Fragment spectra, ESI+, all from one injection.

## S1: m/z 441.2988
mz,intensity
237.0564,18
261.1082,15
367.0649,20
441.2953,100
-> Tentative composition C26H42NaO4+. Another ion of the same compound would help confirm this. Retention 8.8 min.

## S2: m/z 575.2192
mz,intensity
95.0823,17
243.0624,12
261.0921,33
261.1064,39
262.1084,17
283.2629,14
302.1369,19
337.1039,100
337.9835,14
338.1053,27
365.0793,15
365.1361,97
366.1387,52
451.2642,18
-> Ion C31H36NaO9+, likely [M+Na]+ of C31H36O9; structure open. Retention 7.8 min.
Fragment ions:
- 243.0624 C12H12NaO4+

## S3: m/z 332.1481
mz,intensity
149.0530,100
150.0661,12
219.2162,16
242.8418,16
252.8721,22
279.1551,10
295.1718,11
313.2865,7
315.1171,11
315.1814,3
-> Tentative composition C18H22NO5+. A better scan would help confirm this. Some main peaks are unassigned, so the spectrum may be mixed. Retention 7.6 min.

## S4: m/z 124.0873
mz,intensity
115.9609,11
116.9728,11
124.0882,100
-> Tentative composition C6H10N3+. Retention 7.9 min.

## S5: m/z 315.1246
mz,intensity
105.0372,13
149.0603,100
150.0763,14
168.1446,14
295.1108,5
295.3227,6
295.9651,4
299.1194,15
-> Ion C18H19O5+, likely [M+H]+ of C18H18O5; structure open. A better scan would help confirm this. Retention 9.1 min.
Ranked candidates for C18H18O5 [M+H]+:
- Diethylene glycol dibenzoate, O=C(OCCOCCOC(=O)c1ccccc1)c1ccccc1 24%
- not listed 76%
Fragment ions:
- 149.0603 C9H9O2+

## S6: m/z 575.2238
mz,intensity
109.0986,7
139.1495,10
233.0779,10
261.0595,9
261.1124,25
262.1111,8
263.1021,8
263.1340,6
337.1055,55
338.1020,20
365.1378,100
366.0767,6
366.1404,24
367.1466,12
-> Ion C31H36NaO9+, likely [M+Na]+ of C31H36O9; structure open. Retention 8.3 min.
Fragment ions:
- 139.1495 C10H19+
- 233.0779 C11H14NaO4+
- 263.1021 C16H16NaO2+

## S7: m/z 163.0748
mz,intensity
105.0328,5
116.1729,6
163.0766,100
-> The ion is C10H11O2+. A better scan would help confirm this. Retention 9.4 min.

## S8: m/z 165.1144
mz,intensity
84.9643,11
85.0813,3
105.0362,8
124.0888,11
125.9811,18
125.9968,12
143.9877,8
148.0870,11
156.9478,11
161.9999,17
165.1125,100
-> The ion is C8H13N4+. A better scan would help confirm this. Retention 9.9 min.

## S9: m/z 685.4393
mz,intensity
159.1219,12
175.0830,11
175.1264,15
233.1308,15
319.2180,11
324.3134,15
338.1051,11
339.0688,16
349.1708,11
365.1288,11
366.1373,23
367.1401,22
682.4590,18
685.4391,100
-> Tentative composition C42H63NaO4P+. Another ion of the same compound would help confirm this. Retention 9.1 min.

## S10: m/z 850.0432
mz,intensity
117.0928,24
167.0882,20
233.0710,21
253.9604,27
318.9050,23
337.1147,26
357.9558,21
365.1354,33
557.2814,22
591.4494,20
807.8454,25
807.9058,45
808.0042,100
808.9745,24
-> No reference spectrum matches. No formula scored well. Precursor loses C3H6 to 808.0042. Fragments with one fitting formula: 117.0928 C6H13O2+. Retention 8.7 min.

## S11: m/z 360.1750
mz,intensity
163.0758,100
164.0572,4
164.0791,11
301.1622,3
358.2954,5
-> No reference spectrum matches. Ranked ion formulas (unconfirmed): C15H26N3O7+ (89% of fragment height). Retention 7.5 min.

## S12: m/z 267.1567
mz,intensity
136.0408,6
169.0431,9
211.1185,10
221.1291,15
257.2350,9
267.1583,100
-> Tentative composition C15H23O4+. A better scan would help confirm this. Retention 8.7 min.

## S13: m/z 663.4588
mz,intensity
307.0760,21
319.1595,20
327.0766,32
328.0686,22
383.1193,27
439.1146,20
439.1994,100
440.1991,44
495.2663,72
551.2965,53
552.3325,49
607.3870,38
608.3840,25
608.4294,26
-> Tentative composition C42H64O4P+. A better scan would help confirm this. Retention 9.6 min.

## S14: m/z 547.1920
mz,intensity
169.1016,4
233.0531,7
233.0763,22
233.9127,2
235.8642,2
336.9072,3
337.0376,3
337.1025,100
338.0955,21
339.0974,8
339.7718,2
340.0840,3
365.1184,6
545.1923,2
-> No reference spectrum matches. Ranked ion formulas (unconfirmed): C26H31N2O11+ (78% of fragment height). Retention 7.7 min.

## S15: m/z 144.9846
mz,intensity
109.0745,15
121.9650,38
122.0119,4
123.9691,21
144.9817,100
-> Likely inorganic or metal-containing ion. A better scan would help confirm this. Retention 8.7 min.

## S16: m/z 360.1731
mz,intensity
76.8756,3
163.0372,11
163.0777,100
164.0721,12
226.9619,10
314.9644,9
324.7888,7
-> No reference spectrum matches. Ranked ion formulas (unconfirmed): C19H26N3O2S+ (61% of fragment height). Retention 8.1 min.

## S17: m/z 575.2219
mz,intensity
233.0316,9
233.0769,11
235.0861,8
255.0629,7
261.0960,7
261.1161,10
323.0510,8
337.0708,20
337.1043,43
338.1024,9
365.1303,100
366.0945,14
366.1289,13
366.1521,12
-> Tentative composition C31H36NaO9+. A better scan would help confirm this. Some main peaks are unassigned, so the spectrum may be mixed. Retention 7.1 min.

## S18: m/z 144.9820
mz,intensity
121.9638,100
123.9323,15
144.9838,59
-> Tentative composition C5H2N2NaS+. A better scan would help confirm this. Some main peaks are unassigned, so the spectrum may be mixed. Retention 9.4 min.

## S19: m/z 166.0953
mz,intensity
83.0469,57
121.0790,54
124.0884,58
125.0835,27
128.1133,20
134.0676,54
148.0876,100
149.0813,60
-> Tentative composition C8H12N3O+. A better scan would help confirm this. Retention 9.9 min.

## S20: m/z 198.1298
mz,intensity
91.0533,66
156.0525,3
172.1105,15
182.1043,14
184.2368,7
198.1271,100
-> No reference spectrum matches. Ranked ion formulas (unconfirmed): C11H20NS+ (40% of fragment height). Retention 9.9 min.

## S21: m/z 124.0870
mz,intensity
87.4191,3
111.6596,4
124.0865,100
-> Tentative composition C6H10N3+. Possibly formed in the source. Retention 8.4 min.

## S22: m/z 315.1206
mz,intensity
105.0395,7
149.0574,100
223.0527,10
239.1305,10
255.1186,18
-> Tentative composition C18H19O5+. A better scan would help confirm this. Some main peaks are unassigned, so the spectrum may be mixed. Retention 9.1 min.

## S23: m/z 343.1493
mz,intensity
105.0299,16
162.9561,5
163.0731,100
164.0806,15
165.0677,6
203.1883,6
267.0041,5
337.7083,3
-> Tentative composition C20H23O5+. A better scan would help confirm this. Some main peaks are unassigned, so the spectrum may be mixed. Retention 8.2 min.

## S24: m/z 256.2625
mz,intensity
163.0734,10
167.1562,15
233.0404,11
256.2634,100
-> Tentative composition C16H34NO+. Retention 7.1 min.

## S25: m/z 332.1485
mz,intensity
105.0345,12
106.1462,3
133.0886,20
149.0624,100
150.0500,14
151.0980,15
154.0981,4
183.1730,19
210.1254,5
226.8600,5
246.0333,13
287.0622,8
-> The ion is C18H22NO5+. A better scan would help confirm this. Some main peaks are unassigned, so the spectrum may be mixed. Retention 8.9 min.

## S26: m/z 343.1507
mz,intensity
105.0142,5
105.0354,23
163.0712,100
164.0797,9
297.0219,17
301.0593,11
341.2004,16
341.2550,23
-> The ion is C20H23O5+. A better scan would help confirm this. Some main peaks are unassigned, so the spectrum may be mixed. Retention 9.9 min.

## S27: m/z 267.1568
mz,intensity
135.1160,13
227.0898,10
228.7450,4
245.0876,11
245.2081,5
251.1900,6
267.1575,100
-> Tentative composition C15H23O4+. A better scan would help confirm this. Retention 7.4 min.

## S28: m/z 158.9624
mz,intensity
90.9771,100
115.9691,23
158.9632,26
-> Probably not a sample metabolite as such: salt cluster ion, C2H2O4Na3+. A better scan would help confirm this. Retention 9.9 min.

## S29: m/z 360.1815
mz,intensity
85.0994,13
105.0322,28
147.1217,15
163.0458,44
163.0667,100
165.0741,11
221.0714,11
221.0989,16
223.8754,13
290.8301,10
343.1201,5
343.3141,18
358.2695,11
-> Tentative composition C20H26NO5+. Another ion of the same compound would help confirm this. Some main peaks are unassigned, so the spectrum may be mixed. Retention 8.1 min.

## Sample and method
Acquired on: maXis
Run type: blank
Method: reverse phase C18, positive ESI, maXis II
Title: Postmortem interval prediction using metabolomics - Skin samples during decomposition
